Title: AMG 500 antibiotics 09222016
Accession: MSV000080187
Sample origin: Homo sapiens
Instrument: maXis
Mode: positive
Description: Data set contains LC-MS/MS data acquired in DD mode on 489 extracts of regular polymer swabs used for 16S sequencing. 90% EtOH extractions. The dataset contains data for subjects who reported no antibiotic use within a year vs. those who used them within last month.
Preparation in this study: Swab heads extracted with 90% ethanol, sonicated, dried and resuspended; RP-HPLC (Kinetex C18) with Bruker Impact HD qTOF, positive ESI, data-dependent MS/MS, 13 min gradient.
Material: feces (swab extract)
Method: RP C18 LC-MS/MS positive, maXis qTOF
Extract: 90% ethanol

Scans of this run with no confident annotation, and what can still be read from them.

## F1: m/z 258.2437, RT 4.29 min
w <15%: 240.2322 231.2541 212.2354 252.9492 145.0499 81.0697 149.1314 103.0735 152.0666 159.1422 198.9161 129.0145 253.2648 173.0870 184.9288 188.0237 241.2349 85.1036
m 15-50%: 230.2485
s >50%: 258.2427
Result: Best ion formula, uncertain: C15H32NO2+. This scan alone may not settle the call.
Fragment ions: 258.2427 precursor; 240.2322 C15H30NO+; 230.2485 C14H32NO+

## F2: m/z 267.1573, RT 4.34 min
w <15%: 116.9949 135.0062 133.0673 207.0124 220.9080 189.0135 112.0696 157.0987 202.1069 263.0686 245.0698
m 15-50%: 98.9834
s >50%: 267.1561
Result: Ion C13H24NaO4+, likely [M+Na]+ of C13H24O4; structure open. This scan alone may not settle the call.
Candidates for C13H24O4 [M+Na]+, with the chance of each: 0.25 Brassylic acid, O=C(O)CCCCCCCCCCCC(=O)O; 0.04 12-methoxy-12-oxododecanoic acid, COC(=O)CCCCCCCCCCC(=O)O; 0.71 something else

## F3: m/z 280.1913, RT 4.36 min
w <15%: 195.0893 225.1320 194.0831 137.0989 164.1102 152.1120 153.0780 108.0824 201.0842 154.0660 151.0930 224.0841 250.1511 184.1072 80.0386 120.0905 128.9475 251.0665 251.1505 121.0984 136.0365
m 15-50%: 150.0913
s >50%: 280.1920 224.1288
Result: Ion C16H26NO3+, likely [M+H]+ of C16H25NO3; structure open. This scan alone may not settle the call.
Fragment ions: 280.1920 precursor; 224.1288 C12H18NO3+; 195.0893 C10H13NO3+•; 150.0913 C9H12NO+
Candidates for C16H25NO3 [M+H]+, with the chance of each: 0.13 Axomadol, COc1cccc(C2(O)CC(O)CCC2CN(C)C)c1; 0.87 something else

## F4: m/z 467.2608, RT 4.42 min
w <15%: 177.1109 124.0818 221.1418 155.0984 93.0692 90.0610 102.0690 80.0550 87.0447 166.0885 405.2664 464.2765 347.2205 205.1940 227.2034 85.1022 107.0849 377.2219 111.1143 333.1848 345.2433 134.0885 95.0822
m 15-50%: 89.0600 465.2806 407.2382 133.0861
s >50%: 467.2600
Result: Best ion formula, uncertain: C23H40NaO8+. This scan alone may not settle the call.
Fragment ions: 467.2600 precursor; 407.2382 C21H36NaO6+; 345.2433 C22H33O3+; 205.1940 C15H25+; 177.1109 C8H17O4+; 133.0861 C6H13O3+; 107.0849 C8H11+; 93.0692 C7H9+; 89.0600 C4H9O2+; 87.0447 C4H7O2+

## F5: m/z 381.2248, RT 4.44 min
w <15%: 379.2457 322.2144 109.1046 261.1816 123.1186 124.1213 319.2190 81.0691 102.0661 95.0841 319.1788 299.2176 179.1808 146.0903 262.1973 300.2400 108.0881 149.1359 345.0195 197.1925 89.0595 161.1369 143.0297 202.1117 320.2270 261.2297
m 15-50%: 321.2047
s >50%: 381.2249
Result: Best ion formula, uncertain: C19H34NaO6+. This scan alone may not settle the call.
Fragment ions: 381.2249 precursor; 322.2144 C19H30O4+•; 299.2176 C15H32NaO4+; 261.1816 C15H26NaO2+; 81.0691 C6H9+

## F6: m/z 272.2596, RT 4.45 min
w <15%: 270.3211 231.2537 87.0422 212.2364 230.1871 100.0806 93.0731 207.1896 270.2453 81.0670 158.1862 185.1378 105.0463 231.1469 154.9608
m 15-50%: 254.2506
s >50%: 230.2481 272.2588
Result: Ion formula C16H34NO2+; adduct and structure open. This scan alone may not settle the call.
Fragment ions: 272.2588 precursor; 230.2481 C14H32NO+; 212.2364 C14H30N+

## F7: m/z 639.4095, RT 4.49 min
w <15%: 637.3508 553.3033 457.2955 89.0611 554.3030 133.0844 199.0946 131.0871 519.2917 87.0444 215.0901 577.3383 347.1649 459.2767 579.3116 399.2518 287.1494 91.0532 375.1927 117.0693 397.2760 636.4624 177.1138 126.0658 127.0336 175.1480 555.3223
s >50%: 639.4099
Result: Best ion formula, uncertain: C33H60NaO10+. This scan alone may not settle the call.

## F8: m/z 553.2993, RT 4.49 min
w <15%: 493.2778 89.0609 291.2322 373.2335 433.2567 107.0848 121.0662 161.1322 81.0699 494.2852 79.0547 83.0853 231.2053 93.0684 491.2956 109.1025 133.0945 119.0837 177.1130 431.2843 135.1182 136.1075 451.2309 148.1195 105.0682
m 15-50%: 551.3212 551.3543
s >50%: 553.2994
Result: Mass differences fit C2H4O2 to 493.2778, C6H12O6 to 373.2335. Low-mass fragments fit 161.1322 C12H17+, 107.0848 C8H11+, 83.0853 C6H11+, 81.0699 C6H9+, 79.0547 C6H7+. No confident formula. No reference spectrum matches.

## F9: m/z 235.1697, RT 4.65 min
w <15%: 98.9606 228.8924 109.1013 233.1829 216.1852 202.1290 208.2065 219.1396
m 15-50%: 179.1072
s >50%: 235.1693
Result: Ion C15H23O2+, likely [M+H]+ of C15H22O2; structure open.
Fragment ions: 235.1693 precursor; 179.1072 C11H15O2+; 109.1013 C8H13+

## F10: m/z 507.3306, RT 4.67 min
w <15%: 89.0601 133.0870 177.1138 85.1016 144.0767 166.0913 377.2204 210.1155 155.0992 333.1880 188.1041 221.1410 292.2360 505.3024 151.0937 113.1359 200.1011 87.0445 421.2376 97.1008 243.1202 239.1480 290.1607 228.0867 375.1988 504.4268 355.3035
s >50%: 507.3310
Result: Best ion formula, uncertain: C27H48NaO7+. Another ion of the same compound would help confirm this.

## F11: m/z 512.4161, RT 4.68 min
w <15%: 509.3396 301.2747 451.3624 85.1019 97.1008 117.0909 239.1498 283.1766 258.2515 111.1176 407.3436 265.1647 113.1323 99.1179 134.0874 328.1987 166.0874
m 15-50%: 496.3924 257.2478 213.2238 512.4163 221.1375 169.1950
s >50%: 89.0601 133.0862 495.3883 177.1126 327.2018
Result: Tentatively Dodecylheptaglycol, CCCCCCCCCCCCOCCOCCOCCOCCOCCOCCOCCO or a related isomer (C26H54O8, [M+NH4]+). Class: Organooxygen compounds.
Fragment ions: 512.4163 precursor; 495.3883 C26H55O8+; 451.3624 C24H51O7+; 327.2018 C14H31O8+; 283.1766 C12H27O7+; 265.1647 C12H25O6+; 257.2478 C16H33O2+; 239.1498 C10H23O6+; 221.1375 C10H21O5+; 177.1126 C8H17O4+; 169.1950 C12H25+; 133.0862 C6H13O3+; 117.0909 C6H13O2+; 113.1323 C8H17+; 111.1176 C8H15+; 97.1008 C7H13+; 89.0601 C4H9O2+; 85.1019 C6H13+
Candidates for C26H54O8 [M+NH4]+, with the chance of each: 0.68 Dodecylheptaglycol, CCCCCCCCCCCCOCCOCCOCCOCCOCCOCCOCCO; 0.32 something else

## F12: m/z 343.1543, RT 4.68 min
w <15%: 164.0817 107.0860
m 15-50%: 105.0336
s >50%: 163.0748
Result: Tentatively Di(propylene glycol) dibenzoate, CC(COCC(C)OC(=O)c1ccccc1)OC(=O)c1ccccc1 (C20H22O5, [M+H]+). Class: Benzene and substituted derivatives.
Fragment ions: 163.0748 C10H11O2+; 105.0336 C7H5O+
Candidates for C20H22O5 [M+H]+, with the chance of each: 0.61 Di(propylene glycol) dibenzoate, CC(COCC(C)OC(=O)c1ccccc1)OC(=O)c1ccccc1; 0.11 2-(2-benzoyloxypropoxy)propyl benzoate, CC(COC(=O)c1ccccc1)OCC(C)OC(=O)c1ccccc1; 0.10 3-(3-benzoyloxypropoxy)propyl benzoate, O=C(OCCCOCCCOC(=O)c1ccccc1)c1ccccc1; 0.09 2-(1-benzoyloxypropan-2-yloxy)propyl benzoate, CC(COC(=O)c1ccccc1)OC(C)COC(=O)c1ccccc1; 0.09 something else

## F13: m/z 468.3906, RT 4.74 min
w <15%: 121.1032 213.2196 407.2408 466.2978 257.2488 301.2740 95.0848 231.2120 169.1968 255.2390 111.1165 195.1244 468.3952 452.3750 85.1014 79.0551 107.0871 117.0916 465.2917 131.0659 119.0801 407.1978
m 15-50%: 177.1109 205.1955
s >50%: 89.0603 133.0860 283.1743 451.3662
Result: Tentatively Hexaethylene glycol monododecyl ether, CCCCCCCCCCCCOCCOCCOCCOCCOCCOCCO or a related isomer (C24H50O7, [M+NH4]+). Class: Organooxygen compounds.
Fragment ions: 283.1743 C12H27O7+; 257.2488 C16H33O2+; 231.2120 C17H27+; 205.1955 C15H25+; 117.0916 C6H13O2+; 111.1165 C8H15+; 95.0848 C7H11+; 85.1014 C6H13+; 79.0551 C6H7+
Candidates for C24H50O7 [M+NH4]+, with the chance of each: 0.60 Hexaethylene glycol monododecyl ether, CCCCCCCCCCCCOCCOCCOCCOCCOCCOCCO; 0.40 something else

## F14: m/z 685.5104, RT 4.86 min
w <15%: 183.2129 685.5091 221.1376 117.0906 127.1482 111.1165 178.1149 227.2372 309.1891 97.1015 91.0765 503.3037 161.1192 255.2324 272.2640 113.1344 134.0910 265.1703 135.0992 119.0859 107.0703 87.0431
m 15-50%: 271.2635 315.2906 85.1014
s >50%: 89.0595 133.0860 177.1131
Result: Tentatively CCCCCCCCCCCCCOCCOCCOCCOCCOCCOCCOCCOCCOCCOCCOCCO or a related isomer (C35H72O12, [M+H]+). Class: Organooxygen compounds.
Fragment ions: 685.5091 precursor; 503.3037 C22H47O12+; 315.2906 C19H39O3+; 309.1891 C14H29O7+; 271.2635 C17H35O2+; 255.2324 C16H31O2+; 227.2372 C15H31O+; 221.1376 C10H21O5+; 177.1131 C8H17O4+; 133.0860 C6H13O3+; 127.1482 C9H19+; 117.0906 C6H13O2+; 111.1165 C8H15+; 97.1015 C7H13+; 89.0595 C4H9O2+; 85.1014 C6H13+
Candidates for C35H72O12 [M+H]+, with the chance of each: 0.37 CCCCCCCCCCCCCOCCOCCOCCOCCOCCOCCOCCOCCOCCOCCOCCO; 0.04 CC(C)CCCCCCCCCCOCCOCCOCCOCCOCCOCCOCCOCCOCCOCCOCCO; 0.59 something else

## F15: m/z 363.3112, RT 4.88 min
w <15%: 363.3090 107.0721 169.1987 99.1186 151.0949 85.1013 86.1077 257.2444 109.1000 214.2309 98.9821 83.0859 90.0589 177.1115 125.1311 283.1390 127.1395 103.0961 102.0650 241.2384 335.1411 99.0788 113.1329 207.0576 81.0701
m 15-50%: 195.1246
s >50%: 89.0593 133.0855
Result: Tentatively 3,6,9,12-Tetraoxatetracosan-1-ol, CCCCCCCCCCCCOCCOCCOCCOCCO or a related isomer (C20H42O5, [M+H]+). This scan alone may not settle the call.
Fragment ions: 363.3090 precursor; 85.1013 C6H13+; 83.0859 C6H11+
Candidates for C20H42O5 [M+H]+, with the chance of each: 0.27 3,6,9,12-Tetraoxatetracosan-1-ol, CCCCCCCCCCCCOCCOCCOCCOCCO; 0.03 2-[2-[2-[2-(3-methylundecoxy)ethoxy]ethoxy]ethoxy]ethanol, CCCCCCCCC(C)CCOCCOCCOCCOCCO; 0.70 something else

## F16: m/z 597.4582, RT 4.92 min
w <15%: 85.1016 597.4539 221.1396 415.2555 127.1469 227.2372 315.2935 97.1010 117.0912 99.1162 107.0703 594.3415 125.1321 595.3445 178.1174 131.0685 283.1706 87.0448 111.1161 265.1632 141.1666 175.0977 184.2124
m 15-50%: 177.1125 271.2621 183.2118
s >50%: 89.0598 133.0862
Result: Ion C31H65O10+, likely [M+H]+ of C31H64O10; structure open. Class: Organooxygen compounds.
Fragment ions: 597.4539 precursor; 415.2555 C18H39O10+; 283.1706 C19H23O2+; 271.2621 C17H35O2+; 227.2372 C15H31O+; 221.1396 C10H21O5+; 183.2118 C13H27+; 177.1125 C8H17O4+; 133.0862 C6H13O3+; 125.1321 C9H17+; 117.0912 C6H13O2+; 107.0703 C4H11O3+; 99.1162 C7H15+; 97.1010 C7H13+; 89.0598 C4H9O2+; 85.1016 C6H13+
Candidates for C31H64O10 [M+H]+, with the chance of each: 0.35 CCCCCCCCCCCCCOCCOCCOCCOCCOCCOCCOCCOCCOCCO; 0.04 CCCCCCCCCCC(C)COCCOCCOCCOCCOCCOCCOCCOCCOCCO; 0.04 CC(C)CCCCCCCCCCOCCOCCOCCOCCOCCOCCOCCOCCOCCO; 0.03 CCCCCCCC(CCCCC)OCCOCCOCCOCCOCCOCCOCCOCCOCCO; 0.54 something else

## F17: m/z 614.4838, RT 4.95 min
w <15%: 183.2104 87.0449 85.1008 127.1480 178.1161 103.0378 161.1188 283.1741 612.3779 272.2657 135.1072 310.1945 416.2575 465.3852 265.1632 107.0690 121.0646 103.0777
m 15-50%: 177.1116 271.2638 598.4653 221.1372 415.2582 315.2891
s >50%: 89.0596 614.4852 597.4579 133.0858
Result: Tentatively CCCCCCCCCCCCCOCCOCCOCCOCCOCCOCCOCCOCCOCCO or a related isomer (C31H64O10, [M+NH4]+). Class: Organooxygen compounds.
Fragment ions: 614.4852 precursor; 597.4579 C31H65O10+; 315.2891 C19H39O3+; 283.1741 C12H27O7+; 271.2638 C17H35O2+; 265.1632 C12H25O6+; 221.1372 C10H21O5+; 183.2104 C13H27+; 177.1116 C8H17O4+; 133.0858 C6H13O3+; 127.1480 C9H19+; 121.0646 C8H9O+; 103.0378 C4H7O3+; 89.0596 C4H9O2+; 87.0449 C4H7O2+; 85.1008 C6H13+
Candidates for C31H64O10 [M+NH4]+, with the chance of each: 0.37 CCCCCCCCCCCCCOCCOCCOCCOCCOCCOCCOCCOCCOCCO; 0.06 CC(C)CCCCCCCCCCOCCOCCOCCOCCOCCOCCOCCOCCOCCO; 0.04 CCCCCCCCCCC(C)COCCOCCOCCOCCOCCOCCOCCOCCOCCO; 0.53 something else

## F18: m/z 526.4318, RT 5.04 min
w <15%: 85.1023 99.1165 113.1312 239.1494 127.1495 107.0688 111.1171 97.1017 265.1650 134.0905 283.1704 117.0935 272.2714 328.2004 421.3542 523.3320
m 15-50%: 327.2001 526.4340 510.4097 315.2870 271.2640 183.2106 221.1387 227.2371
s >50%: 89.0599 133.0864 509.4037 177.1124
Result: Ion C27H60NO8+, likely [M+NH4]+ of C27H56O8; structure open.
Fragment ions: 526.4340 precursor; 509.4037 C27H57O8+; 327.2001 C14H31O8+; 271.2640 C17H35O2+; 265.1650 C12H25O6+; 239.1494 C10H23O6+; 227.2371 C15H31O+; 183.2106 C13H27+; 111.1171 C8H15+; 99.1165 C7H15+; 97.1017 C7H13+
Candidates for C27H56O8 [M+NH4]+, with the chance of each: 0.23 CCCCCCCCCCCCCOCCOCCOCCOCCOCCOCCOCCO; 0.16 CC(C)CCCCCCCCCCOCCOCCOCCOCCOCCOCCOCCO; 0.61 something else

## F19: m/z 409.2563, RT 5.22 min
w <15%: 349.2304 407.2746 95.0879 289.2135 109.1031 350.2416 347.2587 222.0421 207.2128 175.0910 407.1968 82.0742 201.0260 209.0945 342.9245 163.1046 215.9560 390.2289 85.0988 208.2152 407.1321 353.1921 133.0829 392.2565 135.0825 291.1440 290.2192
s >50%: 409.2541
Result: Best ion formula, uncertain: C21H38NaO6+. This scan alone may not settle the call.
